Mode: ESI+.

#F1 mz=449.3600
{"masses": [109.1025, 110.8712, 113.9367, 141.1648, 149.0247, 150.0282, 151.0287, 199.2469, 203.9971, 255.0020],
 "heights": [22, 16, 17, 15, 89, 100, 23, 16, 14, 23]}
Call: Small ions: 141.1648 C10H21+, 109.1025 C8H13+. Retention 72.0 min.

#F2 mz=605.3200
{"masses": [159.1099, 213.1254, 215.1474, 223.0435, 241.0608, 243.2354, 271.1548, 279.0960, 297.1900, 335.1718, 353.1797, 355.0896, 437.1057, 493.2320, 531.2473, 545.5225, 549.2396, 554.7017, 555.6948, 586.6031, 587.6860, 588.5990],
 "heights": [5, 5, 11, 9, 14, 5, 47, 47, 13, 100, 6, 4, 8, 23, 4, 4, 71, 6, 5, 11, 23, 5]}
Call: Ion formula C33H51O6P2+; adduct and structure open. A better scan would help confirm this. Retention 72.2 min.

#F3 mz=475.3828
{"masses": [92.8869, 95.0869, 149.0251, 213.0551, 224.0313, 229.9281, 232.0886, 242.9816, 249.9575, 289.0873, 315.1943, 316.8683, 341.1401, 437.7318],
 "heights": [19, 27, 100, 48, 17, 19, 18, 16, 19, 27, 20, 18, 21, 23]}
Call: Ion formula probably C30H51O4+. Retention 72.3 min.

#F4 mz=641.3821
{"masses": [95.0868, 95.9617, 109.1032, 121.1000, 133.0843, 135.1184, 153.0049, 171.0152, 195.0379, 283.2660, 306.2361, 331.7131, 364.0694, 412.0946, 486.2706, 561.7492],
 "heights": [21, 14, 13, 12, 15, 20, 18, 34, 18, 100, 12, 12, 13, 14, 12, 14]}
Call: Small ions: 135.1184 C10H15+, 95.0868 C7H11+. Retention 72.5 min.

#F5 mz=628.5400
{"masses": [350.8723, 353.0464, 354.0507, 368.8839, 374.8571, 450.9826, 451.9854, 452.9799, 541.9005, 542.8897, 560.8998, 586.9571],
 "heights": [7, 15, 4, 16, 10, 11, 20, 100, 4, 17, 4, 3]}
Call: Likely inorganic or metal-containing ion. Estimated probability 0.80. Retention 72.6 min.

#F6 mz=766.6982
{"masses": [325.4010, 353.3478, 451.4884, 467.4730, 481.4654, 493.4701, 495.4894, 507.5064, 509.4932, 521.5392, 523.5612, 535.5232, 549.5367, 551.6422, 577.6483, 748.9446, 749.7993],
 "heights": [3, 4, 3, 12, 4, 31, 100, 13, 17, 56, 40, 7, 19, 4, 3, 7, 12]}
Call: Ion formula C47H92NO6+; adduct and structure open. A better scan would help confirm this. Retention 72.7 min.

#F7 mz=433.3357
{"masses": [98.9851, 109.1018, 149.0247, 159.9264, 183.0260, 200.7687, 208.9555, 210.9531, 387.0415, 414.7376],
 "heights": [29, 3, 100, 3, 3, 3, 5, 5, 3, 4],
 "assignment": ["", "", "C8H5O3+", "", "", "", "", "", "", ""]}
Call: Ion formula probably C27H45O4+. Estimated probability 0.58. Retention 72.7 min.
Structure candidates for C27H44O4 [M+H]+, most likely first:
2-O-decyl 1-O-nonyl benzene-1,2-dicarboxylate, CCCCCCCCCCOC(=O)c1ccccc1C(=O)OCCCCCCCCC (16%)
other (84%)

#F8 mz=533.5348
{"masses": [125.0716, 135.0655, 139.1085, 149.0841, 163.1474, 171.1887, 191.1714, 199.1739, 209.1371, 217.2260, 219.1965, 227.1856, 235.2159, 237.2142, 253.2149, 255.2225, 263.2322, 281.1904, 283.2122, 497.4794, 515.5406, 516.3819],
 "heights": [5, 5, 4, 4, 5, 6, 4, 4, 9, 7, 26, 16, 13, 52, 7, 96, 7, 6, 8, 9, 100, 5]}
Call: Ion formula probably C36H69O2+. A better scan would help confirm this. Some main peaks are unassigned, so the spectrum may be mixed. Retention 72.8 min.

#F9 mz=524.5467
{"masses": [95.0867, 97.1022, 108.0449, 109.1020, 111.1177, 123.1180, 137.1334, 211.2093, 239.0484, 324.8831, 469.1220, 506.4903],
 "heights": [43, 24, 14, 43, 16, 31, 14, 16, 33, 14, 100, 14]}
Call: Small ions: 137.1334 C10H17+, 123.1180 C9H15+, 111.1177 C8H15+, 109.1020 C8H13+, 97.1022 C7H13+, 95.0867 C7H11+. Retention 72.8 min.

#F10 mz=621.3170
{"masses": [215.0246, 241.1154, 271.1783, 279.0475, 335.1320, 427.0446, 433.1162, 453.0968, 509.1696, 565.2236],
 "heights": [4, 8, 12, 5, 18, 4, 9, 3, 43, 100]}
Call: Ion formula C33H51O7P2+; adduct and structure open. A better scan would help confirm this. Some main peaks are unassigned, so the spectrum may be mixed. Retention 72.9 min.

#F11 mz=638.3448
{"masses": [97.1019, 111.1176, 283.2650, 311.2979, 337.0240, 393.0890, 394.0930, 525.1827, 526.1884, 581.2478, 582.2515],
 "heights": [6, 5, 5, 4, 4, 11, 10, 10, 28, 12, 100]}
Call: Small ions: 111.1176 C8H15+, 97.1019 C7H13+. Retention 72.9 min.

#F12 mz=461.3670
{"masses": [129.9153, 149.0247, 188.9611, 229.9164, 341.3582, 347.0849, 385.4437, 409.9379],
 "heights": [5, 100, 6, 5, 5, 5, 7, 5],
 "assignment": ["", "C8H5O3+", "", "", "", "", "", ""]}
Call: Ion formula probably C29H49O4+. Estimated probability 0.65. Retention 73.0 min.
Structure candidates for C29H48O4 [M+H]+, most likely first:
1-O-decyl 2-O-undecyl benzene-1,2-dicarboxylate, CCCCCCCCCCCOC(=O)c1ccccc1C(=O)OCCCCCCCCCC (17%)
1-O-decyl 2-O-(9-methyldecyl) benzene-1,2-dicarboxylate, CCCCCCCCCCOC(=O)c1ccccc1C(=O)OCCCCCCCCC(C)C (6%)
CCCCCCCCCCCCCCOC(=O)c1ccccc1C(=O)OC(C)CCC(C)C (4%)
2-O-(8-methylnonyl) 1-O-undecyl benzene-1,2-dicarboxylate, CCCCCCCCCCCOC(=O)c1ccccc1C(=O)OCCCCCCCC(C)C (4%)
1-O-butyl 2-O-heptadecyl benzene-1,2-dicarboxylate, CCCCCCCCCCCCCCCCCOC(=O)c1ccccc1C(=O)OCCCC (3%)
other (66%)

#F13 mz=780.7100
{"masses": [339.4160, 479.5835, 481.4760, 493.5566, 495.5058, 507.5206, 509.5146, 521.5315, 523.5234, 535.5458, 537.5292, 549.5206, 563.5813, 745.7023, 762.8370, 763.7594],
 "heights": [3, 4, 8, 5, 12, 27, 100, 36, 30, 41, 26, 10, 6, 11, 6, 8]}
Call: Ion formula C48H94NO6+; adduct and structure open. A better scan would help confirm this. Retention 73.1 min.

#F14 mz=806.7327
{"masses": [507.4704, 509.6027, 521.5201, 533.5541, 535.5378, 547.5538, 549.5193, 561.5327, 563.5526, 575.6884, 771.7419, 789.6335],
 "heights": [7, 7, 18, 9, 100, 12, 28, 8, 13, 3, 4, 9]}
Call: Ion formula probably C50H96NO6+. A better scan would help confirm this. Estimated probability 0.79. Retention 73.2 min.

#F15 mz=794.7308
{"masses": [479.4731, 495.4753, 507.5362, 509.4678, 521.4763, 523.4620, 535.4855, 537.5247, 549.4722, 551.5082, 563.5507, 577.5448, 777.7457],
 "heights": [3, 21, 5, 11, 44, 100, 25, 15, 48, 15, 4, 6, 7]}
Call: Ion formula C49H96NO6+; adduct and structure open. Retention 73.4 min.

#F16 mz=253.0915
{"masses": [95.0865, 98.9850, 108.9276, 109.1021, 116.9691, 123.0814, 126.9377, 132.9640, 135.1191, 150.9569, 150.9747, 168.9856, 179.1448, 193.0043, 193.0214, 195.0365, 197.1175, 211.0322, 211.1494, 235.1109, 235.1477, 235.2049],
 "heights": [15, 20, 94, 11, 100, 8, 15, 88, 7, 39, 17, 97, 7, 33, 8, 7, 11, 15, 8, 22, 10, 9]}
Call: Small ions: 109.1021 C8H13+, 95.0865 C7H11+. Retention 73.4 min.

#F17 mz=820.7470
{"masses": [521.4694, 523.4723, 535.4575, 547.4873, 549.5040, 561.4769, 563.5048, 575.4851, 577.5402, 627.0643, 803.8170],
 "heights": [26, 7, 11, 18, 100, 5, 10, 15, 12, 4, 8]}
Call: Ion formula C51H98NO6+; adduct and structure open. Retention 73.4 min.

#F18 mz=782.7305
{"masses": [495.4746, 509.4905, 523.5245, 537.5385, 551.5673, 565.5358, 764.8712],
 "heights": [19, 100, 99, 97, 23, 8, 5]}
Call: Ion formula C48H96NO6+; adduct and structure open. A better scan would help confirm this. Retention 73.5 min.

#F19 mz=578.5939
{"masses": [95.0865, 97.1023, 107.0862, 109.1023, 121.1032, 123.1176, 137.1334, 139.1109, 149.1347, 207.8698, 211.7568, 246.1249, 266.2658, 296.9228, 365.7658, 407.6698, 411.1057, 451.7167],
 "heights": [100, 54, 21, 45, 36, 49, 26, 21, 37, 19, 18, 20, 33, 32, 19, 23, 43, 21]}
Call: Ranked ion formulas (unconfirmed): C38H76NO2+ (score 0.76, explains 52%). If C38H76NO2+: assigned ions: 149.1347 C11H17+, 137.1334 C10H17+, 123.1176 C9H15+, 121.1032 C9H13+, 109.1023 C8H13+, 107.0862 C8H11+, 97.1023 C7H13+, 95.0865 C7H11+. Retention 73.7 min.

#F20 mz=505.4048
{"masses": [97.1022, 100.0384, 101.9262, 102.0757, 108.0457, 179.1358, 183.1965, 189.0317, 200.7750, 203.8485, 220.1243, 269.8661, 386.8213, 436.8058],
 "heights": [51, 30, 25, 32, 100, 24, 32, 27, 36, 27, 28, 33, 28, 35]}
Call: Ion formula probably C30H53N2O4+. Retention 73.8 min.

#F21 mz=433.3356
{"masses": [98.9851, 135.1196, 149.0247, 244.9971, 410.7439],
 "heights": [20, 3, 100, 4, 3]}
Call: Ranked ion formulas (unconfirmed): C27H45O4+ (score 0.15, explains 37%). Retention 73.8 min.

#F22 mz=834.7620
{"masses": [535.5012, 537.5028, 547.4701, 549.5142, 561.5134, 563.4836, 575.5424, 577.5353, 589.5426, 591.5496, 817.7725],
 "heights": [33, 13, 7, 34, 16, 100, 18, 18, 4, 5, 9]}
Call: Ion formula probably C52H100NO6+. Retention 73.9 min.

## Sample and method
Species: Mus musculus
Instrument: LTQ Orbitrap Velos
Preparation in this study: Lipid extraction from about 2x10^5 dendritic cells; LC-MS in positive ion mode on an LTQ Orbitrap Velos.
Sample metadata: time: 4 h; method: lipidomics, positive mode, LTQ Orbitrap Velos; treatment: West Nile virus wild type (WNV-NY); material: dendritic cells
Dataset: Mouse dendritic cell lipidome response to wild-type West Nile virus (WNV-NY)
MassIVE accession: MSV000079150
